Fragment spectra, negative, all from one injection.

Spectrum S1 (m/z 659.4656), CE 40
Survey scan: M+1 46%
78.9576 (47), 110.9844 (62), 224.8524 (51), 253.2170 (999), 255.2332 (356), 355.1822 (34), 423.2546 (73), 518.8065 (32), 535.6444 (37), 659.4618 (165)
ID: Ion C36H68O8P-, likely [M-H]- of C36H69O8P; structure open. Observed at 8.5 min.
Candidates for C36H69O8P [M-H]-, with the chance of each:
- CCCCC=CCCCCCCCCCC(=O)OC(COC(=O)CCCCCCCCCCCCCCC)COP(=O)(O)OC 29%
- other 71%
Assigned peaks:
- 659.4618: C36H68O8P- (precursor)
- 255.2332: C16H31O2-
- 253.2170: C16H29O2-
- 110.9844: CH4O4P-
- 78.9576: O3P-

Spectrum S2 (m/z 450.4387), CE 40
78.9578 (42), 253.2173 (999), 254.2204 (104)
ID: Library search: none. Formula candidates: C28H56N3O- (score 0.18, explains 69%). The spectrum may be mixed. Observed at 8.5 min.

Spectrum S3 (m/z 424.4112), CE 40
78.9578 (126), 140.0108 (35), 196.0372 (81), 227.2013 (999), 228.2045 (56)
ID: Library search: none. Formula candidates: C27H54NO2- (score 0.22, explains 43%). The spectrum may be mixed. Observed at 8.5 min.

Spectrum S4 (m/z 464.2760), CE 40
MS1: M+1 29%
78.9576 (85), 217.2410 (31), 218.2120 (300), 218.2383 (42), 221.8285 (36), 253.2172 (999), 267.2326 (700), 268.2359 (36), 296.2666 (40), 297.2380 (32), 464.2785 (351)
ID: Tentatively the lipid LPE 17:1 (C22H44NO7P, [M-H]-). Observed at 8.5 min.
Assigned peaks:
- 464.2785: C22H43NO7P- (precursor)
- 267.2326: C17H31O2-
- 253.2172: C16H29O2-
- 218.2120: C12H28NO2-
- 78.9576: O3P-

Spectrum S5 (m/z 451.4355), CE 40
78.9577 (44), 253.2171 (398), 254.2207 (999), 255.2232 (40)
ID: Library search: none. Formula candidates: C27H55N4O- (score 0.36, explains 67%). The spectrum may be mixed. Observed at 8.5 min.

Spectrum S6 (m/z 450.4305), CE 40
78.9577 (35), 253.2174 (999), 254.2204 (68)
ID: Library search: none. Formula candidates: C29H56NO2- (score 0.76, explains 54%). Top candidate: [M-H]- of C29H57NO2. The spectrum may be mixed. Observed at 8.5 min.

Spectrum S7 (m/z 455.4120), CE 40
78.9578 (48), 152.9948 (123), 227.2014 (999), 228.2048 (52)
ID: The ion at 227.2014 would be the monomer if this is a proton-bound dimer. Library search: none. Formula candidates: C28H55O4- (score 0.68, explains 48%). Top candidate: [M-H]- of C28H56O4. The spectrum may be mixed. Observed at 8.5 min.

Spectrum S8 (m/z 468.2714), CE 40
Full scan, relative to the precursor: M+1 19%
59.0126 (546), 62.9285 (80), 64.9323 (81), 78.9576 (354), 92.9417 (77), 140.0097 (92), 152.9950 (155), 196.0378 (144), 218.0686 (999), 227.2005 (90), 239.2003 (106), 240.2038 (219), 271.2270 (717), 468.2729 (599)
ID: Tentatively the lipid LPE 16:0;O (C21H44NO8P, [M-H]-). Observed at 8.5 min.
Assigned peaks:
- 468.2729: C21H43NO8P- (precursor)
- 271.2270: C16H31O3-
- 239.2003: C15H27O2-
- 227.2005: C14H27O2-
- 152.9950: C3H6O5P-
- 140.0097: C2H7NO4P-
- 78.9576: O3P-
- 59.0126: C2H3O2-

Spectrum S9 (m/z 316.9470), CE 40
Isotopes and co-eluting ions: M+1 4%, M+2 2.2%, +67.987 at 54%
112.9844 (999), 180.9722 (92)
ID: Tentative composition C13H2O8P-. May be an in-source fragment. Some main peaks are unassigned, so the spectrum may be mixed. Observed at 8.5 min.

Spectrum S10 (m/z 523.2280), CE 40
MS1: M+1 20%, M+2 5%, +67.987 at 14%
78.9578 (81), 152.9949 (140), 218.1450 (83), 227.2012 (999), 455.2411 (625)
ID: Tentatively the lipid LPG 14:0 (C20H41O9P, [M-H+HCOONa]-). This ion alone may not settle the call. Observed at 8.5 min.
Assigned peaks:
- 227.2012: C14H27O2-
- 78.9578: O3P-

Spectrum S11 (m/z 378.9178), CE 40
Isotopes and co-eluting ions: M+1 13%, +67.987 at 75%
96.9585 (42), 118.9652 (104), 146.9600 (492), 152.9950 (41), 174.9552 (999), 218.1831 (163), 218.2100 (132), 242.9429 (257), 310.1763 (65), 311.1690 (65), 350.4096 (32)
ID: Likely inorganic or metal-containing ion. Observed at 8.5 min.

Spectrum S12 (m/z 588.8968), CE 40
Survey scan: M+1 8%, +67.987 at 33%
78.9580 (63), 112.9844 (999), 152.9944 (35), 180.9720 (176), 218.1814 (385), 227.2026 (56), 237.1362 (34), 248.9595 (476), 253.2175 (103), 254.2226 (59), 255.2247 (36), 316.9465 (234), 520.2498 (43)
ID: Likely inorganic or metal-containing ion. Observed at 8.6 min.

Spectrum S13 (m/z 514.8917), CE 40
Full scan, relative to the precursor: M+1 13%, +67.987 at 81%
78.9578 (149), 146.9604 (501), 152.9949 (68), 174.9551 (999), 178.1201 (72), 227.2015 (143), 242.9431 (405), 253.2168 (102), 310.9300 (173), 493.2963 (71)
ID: Likely inorganic or metal-containing ion. This scan alone may not settle the call. Observed at 8.6 min.

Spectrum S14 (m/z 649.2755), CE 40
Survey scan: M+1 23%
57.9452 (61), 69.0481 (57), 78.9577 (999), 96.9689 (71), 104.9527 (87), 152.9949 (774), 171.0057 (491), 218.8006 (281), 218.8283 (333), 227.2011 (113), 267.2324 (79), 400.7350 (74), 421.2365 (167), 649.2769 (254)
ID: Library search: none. Formula candidates: C33H46O11P- (score 0.21, explains 62%). Observed at 8.6 min.

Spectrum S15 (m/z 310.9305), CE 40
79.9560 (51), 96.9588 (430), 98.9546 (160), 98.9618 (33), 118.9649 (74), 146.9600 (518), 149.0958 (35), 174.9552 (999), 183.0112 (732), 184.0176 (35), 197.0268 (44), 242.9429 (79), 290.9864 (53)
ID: Likely inorganic or metal-containing ion. The spectrum may be mixed. Observed at 8.6 min.

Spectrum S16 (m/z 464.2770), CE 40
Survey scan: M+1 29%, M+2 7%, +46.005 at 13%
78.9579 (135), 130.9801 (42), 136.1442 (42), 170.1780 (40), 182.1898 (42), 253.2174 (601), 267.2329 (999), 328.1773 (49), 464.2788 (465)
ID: Tentatively the lipid LPE 17:1 (C22H44NO7P, [M-H]-). Observed at 8.6 min.
Assigned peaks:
- 464.2788: C22H43NO7P- (precursor)
- 267.2329: C17H31O2-
- 253.2174: C16H29O2-
- 182.1898: C12H24N-
- 78.9579: O3P-

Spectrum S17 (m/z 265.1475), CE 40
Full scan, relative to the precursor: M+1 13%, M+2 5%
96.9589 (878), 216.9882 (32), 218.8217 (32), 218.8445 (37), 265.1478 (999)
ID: Tentative composition C12H25O4S-. Observed at 8.6 min.
Candidates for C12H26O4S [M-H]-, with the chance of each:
- Dodecyl sulfate, CCCCCCCCCCCCOS(=O)(=O)O 29%
- other 71%
Assigned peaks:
- 265.1478: C12H25O4S- (precursor)
- 96.9589: HO4S-

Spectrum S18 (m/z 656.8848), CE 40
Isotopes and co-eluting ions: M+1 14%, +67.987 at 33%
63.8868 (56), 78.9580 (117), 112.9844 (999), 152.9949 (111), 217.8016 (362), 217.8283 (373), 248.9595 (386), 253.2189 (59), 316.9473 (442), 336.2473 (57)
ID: Likely inorganic or metal-containing ion. Observed at 8.6 min.

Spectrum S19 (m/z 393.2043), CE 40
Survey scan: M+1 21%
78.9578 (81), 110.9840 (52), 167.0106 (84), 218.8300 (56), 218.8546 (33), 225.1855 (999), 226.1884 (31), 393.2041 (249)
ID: Ion C18H34O7P-, likely [M-H]- of C18H35O7P; structure open. Observed at 8.6 min.
Candidates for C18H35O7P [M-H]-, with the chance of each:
- CCCCC=CCCCCCCCC(=O)OCC(O)COP(=O)(O)OC (in silico) 11%
- CCCCC=CCCCCCCCC(=O)OC(CO)COP(=O)(O)OC (in silico) 7%
- other 82%
Assigned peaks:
- 393.2041: C18H34O7P- (precursor)
- 225.1855: C14H25O2-
- 167.0106: C4H8O5P-
- 110.9840: CH4O4P-
- 78.9578: O3P-

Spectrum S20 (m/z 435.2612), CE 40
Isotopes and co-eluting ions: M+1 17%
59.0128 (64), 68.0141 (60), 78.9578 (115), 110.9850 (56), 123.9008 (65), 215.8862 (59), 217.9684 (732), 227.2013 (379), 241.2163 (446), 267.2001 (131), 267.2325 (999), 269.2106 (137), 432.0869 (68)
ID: Tentative composition C20H40N2O6P-. This ion alone may not settle the call. Observed at 8.6 min.
Assigned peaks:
- 269.2106: C16H29O3-
- 267.2325: C17H31O2-
- 241.2163: C15H29O2-
- 227.2013: C14H27O2-
- 110.9850: CH4O4P-
- 78.9578: O3P-
- 68.0141: C3H2NO-
- 59.0128: C2H3O2-

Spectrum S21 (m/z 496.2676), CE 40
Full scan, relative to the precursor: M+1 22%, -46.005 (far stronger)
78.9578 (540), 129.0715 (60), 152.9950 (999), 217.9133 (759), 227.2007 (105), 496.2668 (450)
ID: Tentative composition C22H43NO9P-. Class: Glycerophospholipids. Observed at 8.6 min.
Assigned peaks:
- 496.2668: C22H43NO9P- (precursor)
- 227.2007: C14H27O2-
- 152.9950: C3H6O5P-
- 129.0715: C10H9-
- 78.9578: O3P-

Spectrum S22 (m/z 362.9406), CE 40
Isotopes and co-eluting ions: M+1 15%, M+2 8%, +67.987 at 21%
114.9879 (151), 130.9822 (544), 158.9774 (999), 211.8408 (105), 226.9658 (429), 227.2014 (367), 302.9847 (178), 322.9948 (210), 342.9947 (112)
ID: Likely inorganic or metal-containing ion. Observed at 8.6 min.

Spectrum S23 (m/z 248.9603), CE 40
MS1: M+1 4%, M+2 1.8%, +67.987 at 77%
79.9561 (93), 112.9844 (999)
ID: The ion is C10H2O6P-. May be an in-source fragment. Some main peaks are unassigned, so the spectrum may be mixed. Observed at 8.6 min.

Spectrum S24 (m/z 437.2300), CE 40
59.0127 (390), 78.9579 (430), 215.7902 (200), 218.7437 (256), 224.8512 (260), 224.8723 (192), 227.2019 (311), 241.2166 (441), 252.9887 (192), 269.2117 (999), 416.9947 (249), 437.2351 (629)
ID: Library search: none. Formula candidates: C20H38O8P- (score 0.78, explains 55%). Top candidate: [M-H]- of C20H39O8P. If C20H38O8P-: main product ions: 269.2117 C16H29O3-, 241.2166 C15H29O2-, 227.2019 C14H27O2-, 78.9579 O3P-, 59.0127 C2H3O2-. The spectrum may be mixed. Observed at 8.6 min.

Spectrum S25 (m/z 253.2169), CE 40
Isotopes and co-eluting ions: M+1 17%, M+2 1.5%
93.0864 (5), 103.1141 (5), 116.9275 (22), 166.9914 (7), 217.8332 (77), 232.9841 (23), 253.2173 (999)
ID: Tentative composition C16H29O2-. May be an in-source fragment. Observed at 8.6 min.

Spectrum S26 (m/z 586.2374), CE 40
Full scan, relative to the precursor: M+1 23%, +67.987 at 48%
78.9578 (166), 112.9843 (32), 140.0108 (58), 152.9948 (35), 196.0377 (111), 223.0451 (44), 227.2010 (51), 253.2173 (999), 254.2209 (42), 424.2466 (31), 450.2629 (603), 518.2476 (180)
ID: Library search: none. Formula candidates: C22H41N3O13P- (score 0.13, explains 91%). Observed at 8.6 min.

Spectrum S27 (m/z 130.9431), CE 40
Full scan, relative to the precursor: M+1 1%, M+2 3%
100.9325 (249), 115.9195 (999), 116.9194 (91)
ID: Likely inorganic or metal-containing ion. Observed at 8.6 min.

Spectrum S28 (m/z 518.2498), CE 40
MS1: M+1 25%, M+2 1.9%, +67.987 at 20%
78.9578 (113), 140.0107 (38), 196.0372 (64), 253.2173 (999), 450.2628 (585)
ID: Tentative composition C24H41NO9P-. This ion alone may not settle the call. Observed at 8.6 min.
Assigned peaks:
- 253.2173: C16H29O2-
- 196.0372: C5H11NO5P-
- 78.9578: O3P-

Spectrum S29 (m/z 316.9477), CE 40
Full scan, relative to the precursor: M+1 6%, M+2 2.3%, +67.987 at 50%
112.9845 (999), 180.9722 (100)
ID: Reads as salt cluster ion (C5HO6F6Na2-). May be an in-source fragment. Observed at 8.6 min.

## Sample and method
Sample origin: Edwardsiella tarda
Acquired on: Agilent 6470A
Strain: ATCC 15947
Medium: M9 minimal medium
Material: Bacterial cells
Treatment: exogenous L-arginine
Time: 5 h
This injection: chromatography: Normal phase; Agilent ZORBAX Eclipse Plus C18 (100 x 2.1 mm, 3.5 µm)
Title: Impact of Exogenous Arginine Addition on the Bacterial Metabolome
